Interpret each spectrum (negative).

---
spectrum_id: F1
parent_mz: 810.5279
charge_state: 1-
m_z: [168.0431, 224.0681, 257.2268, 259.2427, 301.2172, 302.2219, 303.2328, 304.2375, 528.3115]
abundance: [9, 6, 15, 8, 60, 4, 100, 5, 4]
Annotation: Best ion formula, uncertain: C44H77NO10P-. Class: Glycerophospholipids. Estimated probability 0.89. RT = 7.6 min CE 30.
Annotated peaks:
  168.0431 = C4H11NO4P-
  257.2268 = C19H29-
  259.2427 = C19H31-
  301.2172 = C20H29O2-
  303.2328 = C20H31O2-

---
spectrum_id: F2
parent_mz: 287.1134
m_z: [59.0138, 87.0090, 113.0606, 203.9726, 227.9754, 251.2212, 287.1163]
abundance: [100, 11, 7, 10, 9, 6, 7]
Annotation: Best ion formula, uncertain: C13H19O7-. Estimated probability 0.56. The spectrum may be mixed. RT = 7.6 min CE 30.
Annotated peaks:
  59.0138 = C2H3O2-
  87.0090 = C3H3O3-
  113.0606 = C6H9O2-
  287.1163 = C13H19O7- (precursor)

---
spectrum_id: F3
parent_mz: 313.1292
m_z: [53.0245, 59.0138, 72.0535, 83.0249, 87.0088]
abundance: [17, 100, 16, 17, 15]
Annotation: Best ion formula, uncertain: C15H21O7-. A better scan would help confirm this. Estimated probability 0.89. The spectrum may be mixed. RT = 7.6 min CE 30.
Annotated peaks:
  59.0138 = C2H3O2-
  87.0088 = C3H3O3-

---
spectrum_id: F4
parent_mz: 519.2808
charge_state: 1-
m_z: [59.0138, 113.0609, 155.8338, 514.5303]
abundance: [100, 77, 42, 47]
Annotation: Best ion formula, uncertain: C25H43O11-. Another ion of the same compound would help confirm this. Estimated probability 0.79. The spectrum may be mixed. RT = 7.6 min CE 30.
Annotated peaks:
  59.0138 = C2H3O2-
  113.0609 = C6H9O2-

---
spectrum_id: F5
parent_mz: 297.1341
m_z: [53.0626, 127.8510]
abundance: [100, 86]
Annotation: Ion formula C15H21O6-; adduct and structure open. A better scan would help confirm this. The spectrum may be mixed. RT = 7.6 min CE 30.

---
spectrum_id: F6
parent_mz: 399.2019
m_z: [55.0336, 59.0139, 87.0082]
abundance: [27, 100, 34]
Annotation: Best ion formula, uncertain: C20H31O8-. Estimated probability 0.62. The spectrum may be mixed. RT = 7.6 min CE 30.
Annotated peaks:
  59.0139 = C2H3O2-
  87.0082 = C3H3O3-

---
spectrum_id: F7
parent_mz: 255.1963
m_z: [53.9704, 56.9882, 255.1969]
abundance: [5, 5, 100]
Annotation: Ion formula C15H27O3-; adduct and structure open. A better scan would help confirm this. The spectrum may be mixed. RT = 7.6 min CE 30.

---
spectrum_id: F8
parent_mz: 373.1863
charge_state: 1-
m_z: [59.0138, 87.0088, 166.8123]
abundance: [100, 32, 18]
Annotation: Ion formula C18H29O8-; adduct and structure open. A better scan would help confirm this. Estimated probability 0.97. RT = 7.6 min CE 30.
Annotated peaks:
  59.0138 = C2H3O2-
  87.0088 = C3H3O3-

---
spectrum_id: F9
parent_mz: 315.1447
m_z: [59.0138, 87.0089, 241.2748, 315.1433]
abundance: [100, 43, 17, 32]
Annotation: Best ion formula, uncertain: C15H23O7-. Estimated probability 0.72. The spectrum may be mixed. RT = 7.6 min CE 30.
Annotated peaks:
  59.0138 = C2H3O2-
  87.0089 = C3H3O3-
  315.1433 = C15H23O7- (precursor)

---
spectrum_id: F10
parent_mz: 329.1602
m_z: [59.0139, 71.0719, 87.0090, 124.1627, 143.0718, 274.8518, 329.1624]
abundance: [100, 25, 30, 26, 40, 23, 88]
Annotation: Best ion formula, uncertain: C16H25O7-. A better scan would help confirm this. Estimated probability 0.83. The spectrum may be mixed. RT = 7.6 min CE 30.
Annotated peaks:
  59.0139 = C2H3O2-
  87.0090 = C3H3O3-
  143.0718 = C7H11O3-
  329.1624 = C16H25O7- (precursor)

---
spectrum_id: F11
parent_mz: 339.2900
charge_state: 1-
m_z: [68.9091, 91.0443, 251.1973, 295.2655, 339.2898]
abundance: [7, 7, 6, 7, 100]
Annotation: Ion formula C21H39O3-; adduct and structure open. The spectrum may be mixed. RT = 7.6 min CE 30.

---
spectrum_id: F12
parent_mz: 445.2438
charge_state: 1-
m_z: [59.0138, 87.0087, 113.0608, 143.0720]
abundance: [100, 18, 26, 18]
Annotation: Best ion formula, uncertain: C22H37O9-. Estimated probability 0.75. The spectrum may be mixed. RT = 7.6 min CE 30.
Annotated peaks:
  59.0138 = C2H3O2-
  87.0087 = C3H3O3-
  113.0608 = C6H9O2-
  143.0720 = C7H11O3-

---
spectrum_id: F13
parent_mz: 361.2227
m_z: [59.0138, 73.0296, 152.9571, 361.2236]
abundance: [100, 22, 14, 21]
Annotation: Best ion formula, uncertain: C18H33O7-. Estimated probability 0.54. The spectrum may be mixed. RT = 7.6 min CE 30.
Annotated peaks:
  59.0138 = C2H3O2-
  73.0296 = C3H5O2-
  361.2236 = C18H33O7- (precursor)

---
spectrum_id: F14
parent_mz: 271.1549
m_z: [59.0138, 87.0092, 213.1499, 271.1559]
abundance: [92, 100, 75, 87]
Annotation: Best ion formula, uncertain: C14H23O5-. Estimated probability 0.62. The spectrum may be mixed. RT = 7.6 min CE 30.
Annotated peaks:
  59.0138 = C2H3O2-
  87.0092 = C3H3O3-
  213.1499 = C12H21O3-
  271.1559 = C14H23O5- (precursor)

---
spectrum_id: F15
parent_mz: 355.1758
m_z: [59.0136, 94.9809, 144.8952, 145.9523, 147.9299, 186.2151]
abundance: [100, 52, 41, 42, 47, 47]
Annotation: Best ion formula, uncertain: C18H27O7-. A better scan would help confirm this. Much of the strong signal is not assigned to this ion. The spectrum may be mixed. RT = 7.6 min CE 30.

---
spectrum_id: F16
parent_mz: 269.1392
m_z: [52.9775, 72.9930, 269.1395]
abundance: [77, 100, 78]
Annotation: Ion formula C14H21O5-; adduct and structure open. A better scan would help confirm this. Estimated probability 0.93. The spectrum may be mixed. RT = 7.6 min CE 30.
Annotated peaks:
  72.9930 = C2HO3-
  269.1395 = C14H21O5- (precursor)

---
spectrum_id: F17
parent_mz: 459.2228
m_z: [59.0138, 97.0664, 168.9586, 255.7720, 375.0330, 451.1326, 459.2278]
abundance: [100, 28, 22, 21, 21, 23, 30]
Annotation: Ion formula C22H35O10-; adduct and structure open. A better scan would help confirm this. Estimated probability 0.91. The spectrum may be mixed. RT = 7.6 min CE 30.
Annotated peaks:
  59.0138 = C2H3O2-
  97.0664 = C6H9O-
  459.2278 = C22H35O10- (precursor)

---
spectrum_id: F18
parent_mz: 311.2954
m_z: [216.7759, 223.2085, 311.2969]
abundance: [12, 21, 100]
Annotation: Ion formula C20H39O2-; adduct and structure open. A better scan would help confirm this. The spectrum may be mixed. RT = 7.6 min CE 30.

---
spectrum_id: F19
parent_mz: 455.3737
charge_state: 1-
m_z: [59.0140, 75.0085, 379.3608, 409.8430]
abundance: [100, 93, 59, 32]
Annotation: Best ion formula, uncertain: C27H51O5-. A better scan would help confirm this. Estimated probability 0.80. The spectrum may be mixed. RT = 7.6 min CE 30.
Annotated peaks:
  59.0140 = C2H3O2-
  75.0085 = C2H3O3-

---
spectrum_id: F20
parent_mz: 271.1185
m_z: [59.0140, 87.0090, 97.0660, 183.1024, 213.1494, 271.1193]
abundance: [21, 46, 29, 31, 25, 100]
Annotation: Best ion formula, uncertain: C13H19O6-. Estimated probability 0.62. The spectrum may be mixed. RT = 7.6 min CE 30.
Annotated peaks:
  59.0140 = C2H3O2-
  87.0090 = C3H3O3-
  97.0660 = C6H9O-
  183.1024 = C10H15O3-
  271.1193 = C13H19O6- (precursor)

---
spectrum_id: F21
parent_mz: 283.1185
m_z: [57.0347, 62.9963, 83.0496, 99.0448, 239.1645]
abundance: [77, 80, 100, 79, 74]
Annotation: Best ion formula, uncertain: C14H19O6-. A better scan would help confirm this. Estimated probability 0.88. The spectrum may be mixed. RT = 7.6 min CE 30.
Annotated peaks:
  57.0347 = C3H5O-
  83.0496 = C5H7O-
  99.0448 = C5H7O2-

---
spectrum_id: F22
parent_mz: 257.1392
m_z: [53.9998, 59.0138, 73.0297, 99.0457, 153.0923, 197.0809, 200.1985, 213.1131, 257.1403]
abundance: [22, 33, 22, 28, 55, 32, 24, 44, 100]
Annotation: Best ion formula, uncertain: C13H21O5-. Estimated probability 0.85. The spectrum may be mixed. RT = 7.6 min CE 30.
Annotated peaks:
  59.0138 = C2H3O2-
  73.0297 = C3H5O2-
  99.0457 = C5H7O2-
  153.0923 = C9H13O2-
  213.1131 = C11H17O4-
  257.1403 = C13H21O5- (precursor)

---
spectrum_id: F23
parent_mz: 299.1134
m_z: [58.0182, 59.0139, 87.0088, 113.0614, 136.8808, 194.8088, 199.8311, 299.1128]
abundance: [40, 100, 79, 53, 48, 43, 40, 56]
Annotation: Best ion formula, uncertain: C14H19O7-. Estimated probability 0.66. The spectrum may be mixed. RT = 7.6 min CE 30.
Annotated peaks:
  59.0139 = C2H3O2-
  87.0088 = C3H3O3-
  113.0614 = C6H9O2-
  299.1128 = C14H19O7- (precursor)

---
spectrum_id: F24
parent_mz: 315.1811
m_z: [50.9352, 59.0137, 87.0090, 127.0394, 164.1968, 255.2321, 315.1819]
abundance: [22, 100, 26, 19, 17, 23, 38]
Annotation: Best ion formula, uncertain: C16H27O6-. Estimated probability 0.66. The spectrum may be mixed. RT = 7.6 min CE 30.
Annotated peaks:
  59.0137 = C2H3O2-
  87.0090 = C3H3O3-
  127.0394 = C6H7O3-
  315.1819 = C16H27O6- (precursor)

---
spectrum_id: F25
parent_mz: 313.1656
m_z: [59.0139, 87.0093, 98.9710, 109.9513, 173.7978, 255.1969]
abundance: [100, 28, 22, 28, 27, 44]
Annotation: Best ion formula, uncertain: C16H25O6-. A better scan would help confirm this. Estimated probability 0.89. The spectrum may be mixed. RT = 7.6 min CE 30.
Annotated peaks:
  59.0139 = C2H3O2-
  87.0093 = C3H3O3-

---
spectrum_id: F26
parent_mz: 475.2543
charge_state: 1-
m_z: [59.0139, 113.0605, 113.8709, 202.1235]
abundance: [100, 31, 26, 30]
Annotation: Best ion formula, uncertain: C23H39O10-. Estimated probability 0.64. The spectrum may be mixed. RT = 7.6 min CE 30.
Annotated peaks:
  59.0139 = C2H3O2-
  113.0605 = C6H9O2-

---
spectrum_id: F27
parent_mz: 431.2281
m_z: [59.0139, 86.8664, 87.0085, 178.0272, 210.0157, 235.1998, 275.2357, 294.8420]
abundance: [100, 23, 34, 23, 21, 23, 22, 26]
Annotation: Ion formula C21H35O9-; adduct and structure open. A better scan would help confirm this. Estimated probability 0.94. RT = 7.6 min CE 30.
Annotated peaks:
  59.0139 = C2H3O2-
  87.0085 = C3H3O3-
  178.0272 = C9H6O4-•

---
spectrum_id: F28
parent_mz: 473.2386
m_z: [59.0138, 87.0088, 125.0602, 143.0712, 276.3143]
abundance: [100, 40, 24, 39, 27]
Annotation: Best ion formula, uncertain: C23H37O10-. Another ion of the same compound would help confirm this. Estimated probability 0.51. The spectrum may be mixed. RT = 7.6 min CE 30.
Annotated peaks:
  59.0138 = C2H3O2-
  87.0088 = C3H3O3-
  125.0602 = C7H9O2-
  143.0712 = C7H11O3-

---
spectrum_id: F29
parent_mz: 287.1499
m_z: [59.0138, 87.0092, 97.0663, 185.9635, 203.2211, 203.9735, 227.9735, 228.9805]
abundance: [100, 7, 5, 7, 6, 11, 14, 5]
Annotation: Best ion formula, uncertain: C14H23O6-. Estimated probability 0.57. The spectrum may be mixed. RT = 7.6 min CE 30.
Annotated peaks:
  59.0138 = C2H3O2-
  87.0092 = C3H3O3-
  97.0663 = C6H9O-

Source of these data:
Species: Caenorhabditis elegans
Mass spectrometer: Thermo Orbitrap ID-X Tribrid
Preparation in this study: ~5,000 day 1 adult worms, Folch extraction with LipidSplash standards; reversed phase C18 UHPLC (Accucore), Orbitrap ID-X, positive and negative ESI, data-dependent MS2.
Sample: time: day 1 adult; method: negative mode lipidomics, C18; genotype: wild type; medium: NGM plates with OP50, 51 mM NaCl; material: whole worms (day 1 adults)
Title: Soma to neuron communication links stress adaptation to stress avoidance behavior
